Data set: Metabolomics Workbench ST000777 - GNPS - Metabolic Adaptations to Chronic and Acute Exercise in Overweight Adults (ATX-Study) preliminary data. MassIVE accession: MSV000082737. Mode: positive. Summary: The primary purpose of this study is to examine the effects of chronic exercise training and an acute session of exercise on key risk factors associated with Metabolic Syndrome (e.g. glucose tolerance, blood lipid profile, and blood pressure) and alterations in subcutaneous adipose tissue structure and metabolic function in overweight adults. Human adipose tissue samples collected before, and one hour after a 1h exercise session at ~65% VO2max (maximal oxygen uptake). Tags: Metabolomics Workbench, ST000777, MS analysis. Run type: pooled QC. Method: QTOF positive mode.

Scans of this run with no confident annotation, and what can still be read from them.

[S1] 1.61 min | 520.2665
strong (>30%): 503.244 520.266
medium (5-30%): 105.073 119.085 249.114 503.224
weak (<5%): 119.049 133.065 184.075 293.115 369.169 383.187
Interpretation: Ion formula probably C31H38NO6+. (p = 0.58).
Annotated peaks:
  m/z 520.266 C31H38NO6+ (precursor)
  m/z 503.244 C31H35O6+ (loss of NH3)
  m/z 249.114 C17H15NO+•
  m/z 119.085 C9H11+

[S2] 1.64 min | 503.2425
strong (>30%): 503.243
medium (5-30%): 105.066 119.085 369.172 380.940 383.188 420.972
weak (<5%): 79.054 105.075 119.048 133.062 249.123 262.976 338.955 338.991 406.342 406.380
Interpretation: Small ions: 119.085 C9H11+, 105.066 C3H9N2O2+, 79.054 C6H7+. Formula: undetermined. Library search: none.

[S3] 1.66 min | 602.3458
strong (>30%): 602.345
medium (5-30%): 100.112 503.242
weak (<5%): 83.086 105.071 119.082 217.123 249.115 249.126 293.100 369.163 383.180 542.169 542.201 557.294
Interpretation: Small ions: 105.071 C8H9+, 100.112 C6H14N+. Formula: undetermined. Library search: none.

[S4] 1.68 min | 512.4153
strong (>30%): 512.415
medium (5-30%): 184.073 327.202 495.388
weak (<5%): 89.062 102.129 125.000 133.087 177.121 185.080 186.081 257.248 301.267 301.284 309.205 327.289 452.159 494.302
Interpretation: Likely formula C26H54O8 ([M+NH4]+, ion C26H58NO8+). Class: Organooxygen compounds. This scan alone may not settle the call. (p = 0.81).
Annotated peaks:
  m/z 512.415 C26H58NO8+ (precursor)
  m/z 495.388 C26H55O8+ (loss of NH3)
  m/z 327.202 C14H31O8+
  m/z 257.248 C16H33O2+
  m/z 185.080 C9H13O4+
  m/z 184.073 C9H12O4+•
Ranked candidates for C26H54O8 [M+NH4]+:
  Dodecylheptaglycol, CCCCCCCCCCCCOCCOCCOCCOCCOCCOCCOCCO (0.14)
  CCCCCCCCCCC(C)OCCOCCOCCOCCOCCOCCOCCO (in silico) (0.06)
  CCCCCCCC(CCCC)OCCOCCOCCOCCOCCOCCOCCO (0.05)
  none of these (0.75)

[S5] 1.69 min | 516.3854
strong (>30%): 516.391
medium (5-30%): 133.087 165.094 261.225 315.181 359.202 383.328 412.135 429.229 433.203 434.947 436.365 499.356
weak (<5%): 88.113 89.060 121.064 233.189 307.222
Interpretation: Small ions: 89.060 C4H9O2+, 88.113 C5H14N+. Formula: undetermined. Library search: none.

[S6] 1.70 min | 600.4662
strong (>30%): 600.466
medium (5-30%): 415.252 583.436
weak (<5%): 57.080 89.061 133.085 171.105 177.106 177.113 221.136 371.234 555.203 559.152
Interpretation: Likely Polidocanol, CCCCCCCCCCCCOCCOCCOCCOCCOCCOCCOCCOCCOCCO or a close isomer (C30H62O10, [M+NH4]+). This scan alone may not settle the call. (p = 0.72).
Annotated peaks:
  m/z 600.466 C30H66NO10+ (precursor)
  m/z 415.252 C18H39O10+
  m/z 89.061 C4H9O2+
Ranked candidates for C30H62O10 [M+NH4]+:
  Polidocanol, CCCCCCCCCCCCOCCOCCOCCOCCOCCOCCOCCOCCOCCO (0.72)
  CCCCCCCCCCCCC(O)COCCOCCOCCOCCOCCOCCOCCOCCO (0.03)
  none of these (0.25)

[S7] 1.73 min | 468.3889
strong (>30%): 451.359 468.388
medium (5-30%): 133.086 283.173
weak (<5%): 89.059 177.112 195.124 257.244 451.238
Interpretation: Ion formula C24H54NO7+; adduct and structure open. This scan alone may not settle the call.

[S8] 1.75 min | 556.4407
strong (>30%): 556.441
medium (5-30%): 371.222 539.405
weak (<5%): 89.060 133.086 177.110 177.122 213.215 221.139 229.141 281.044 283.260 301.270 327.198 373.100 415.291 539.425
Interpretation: Ion formula C28H62NO9+; adduct and structure open. This scan alone may not settle the call.

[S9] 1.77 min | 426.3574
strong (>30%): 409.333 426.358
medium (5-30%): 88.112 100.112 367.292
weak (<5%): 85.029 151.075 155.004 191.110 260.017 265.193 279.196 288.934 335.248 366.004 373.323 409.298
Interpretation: Mass differences fit NH3 to 409.333. Tentative formulas, best first: C25H48NO4+ (45% of fragment height). Assuming C25H48NO4+: main product ions: 409.333 C25H45O4+, 151.075 C9H11O2+, 85.029 C4H5O2+. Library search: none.

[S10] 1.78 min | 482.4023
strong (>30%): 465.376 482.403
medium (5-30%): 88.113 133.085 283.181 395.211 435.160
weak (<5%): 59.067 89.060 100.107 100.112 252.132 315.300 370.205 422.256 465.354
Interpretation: Ion formula probably C25H56NO7+. This spectrum alone may not be enough to confirm it.

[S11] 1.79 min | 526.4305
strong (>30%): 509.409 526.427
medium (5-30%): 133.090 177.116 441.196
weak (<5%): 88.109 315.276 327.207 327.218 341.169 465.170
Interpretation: Tentative formulas, best first: C31H57N3NaO2+ (48% of fragment height). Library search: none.

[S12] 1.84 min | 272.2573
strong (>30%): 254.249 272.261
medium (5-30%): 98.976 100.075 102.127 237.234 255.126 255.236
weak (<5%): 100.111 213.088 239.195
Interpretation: Mass differences fit H2O to 254.249. Tentative formulas, best first: C16H34NO2+ (43% of fragment height). Top candidate: [M+H]+ of C16H33NO2. Assuming C16H34NO2+: assigned ions: 254.249 C16H32NO+, 102.127 C6H16N+. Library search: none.

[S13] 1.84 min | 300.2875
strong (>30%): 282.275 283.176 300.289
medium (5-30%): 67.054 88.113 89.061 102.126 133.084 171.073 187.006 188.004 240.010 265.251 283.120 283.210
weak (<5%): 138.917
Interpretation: Small ions: 88.113 C5H14N+, 67.054 C5H7+. Formula: undetermined. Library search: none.

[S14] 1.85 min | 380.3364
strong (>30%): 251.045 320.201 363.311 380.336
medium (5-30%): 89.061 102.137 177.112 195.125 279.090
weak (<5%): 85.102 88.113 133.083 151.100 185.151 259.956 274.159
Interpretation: Ion formula C20H46NO5+; adduct and structure open. This scan alone may not settle the call.

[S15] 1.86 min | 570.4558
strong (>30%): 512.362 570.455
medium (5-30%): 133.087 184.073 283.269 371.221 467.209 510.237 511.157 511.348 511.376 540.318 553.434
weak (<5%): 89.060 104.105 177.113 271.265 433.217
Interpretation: Likely formula C29H60O9 ([M+NH4]+, ion C29H64NO9+).

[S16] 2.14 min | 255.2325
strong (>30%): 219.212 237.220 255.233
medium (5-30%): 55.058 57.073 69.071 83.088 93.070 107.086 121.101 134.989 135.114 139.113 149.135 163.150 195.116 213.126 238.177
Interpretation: Ion formula C16H31O2+; adduct and structure open. This scan alone may not settle the call.

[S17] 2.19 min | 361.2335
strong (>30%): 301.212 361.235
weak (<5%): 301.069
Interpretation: Ion formula probably C20H34NaO4+. This ion alone may not settle the call.

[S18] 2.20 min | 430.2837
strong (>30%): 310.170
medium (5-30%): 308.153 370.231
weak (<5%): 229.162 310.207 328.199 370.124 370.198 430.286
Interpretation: Tentative formulas, best first: C28H36N3O+ (57% of fragment height). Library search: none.

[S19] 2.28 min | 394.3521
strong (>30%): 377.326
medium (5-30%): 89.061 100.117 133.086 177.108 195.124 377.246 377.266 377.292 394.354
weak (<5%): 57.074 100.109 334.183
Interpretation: Likely formula C21H44O5 ([M+NH4]+, ion C21H48NO5+). Class: Organooxygen compounds. This scan alone may not settle the call. (p = 0.83).
Annotated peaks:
  m/z 394.354 C21H48NO5+ (precursor)
  m/z 377.326 C21H45O5+ (loss of NH3)
  m/z 195.124 C8H19O5+
Ranked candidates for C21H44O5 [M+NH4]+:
  2-[2-[2-(2-tridecoxyethoxy)ethoxy]ethoxy]ethanol, CCCCCCCCCCCCCOCCOCCOCCOCCO (0.28)
  2-[2-[2-[2-(11-methyldodecoxy)ethoxy]ethoxy]ethoxy]ethanol, CC(C)CCCCCCCCCCOCCOCCOCCOCCO (0.05)
  none of these (0.67)

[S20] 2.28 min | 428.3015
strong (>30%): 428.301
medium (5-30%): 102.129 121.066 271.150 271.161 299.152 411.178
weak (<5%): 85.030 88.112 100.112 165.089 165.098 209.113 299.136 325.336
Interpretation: Small ions: 100.112 C6H14N+, 88.112 C5H14N+. Formula: undetermined. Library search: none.

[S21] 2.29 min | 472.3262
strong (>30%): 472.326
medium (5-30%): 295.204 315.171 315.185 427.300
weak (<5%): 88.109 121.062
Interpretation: Ion formula probably C25H46NO7+. This scan alone may not settle the call.

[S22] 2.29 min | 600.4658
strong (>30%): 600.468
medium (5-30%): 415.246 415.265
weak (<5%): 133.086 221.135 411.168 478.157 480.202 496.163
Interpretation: Ion formula probably C30H66NO10+.

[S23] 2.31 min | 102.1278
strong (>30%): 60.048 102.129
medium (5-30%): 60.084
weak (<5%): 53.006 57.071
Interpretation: Ion formula probably C6H16N+.

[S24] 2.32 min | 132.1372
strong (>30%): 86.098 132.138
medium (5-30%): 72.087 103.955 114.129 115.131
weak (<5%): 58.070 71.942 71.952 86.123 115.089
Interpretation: Ion formula probably C7H18NO+. This scan alone may not settle the call.

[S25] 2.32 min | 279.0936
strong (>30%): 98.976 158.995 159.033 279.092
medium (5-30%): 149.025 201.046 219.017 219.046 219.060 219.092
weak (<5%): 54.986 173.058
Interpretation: Ion formula C18H16OP+; adduct and structure open. Much of the strong signal is not assigned to this ion.
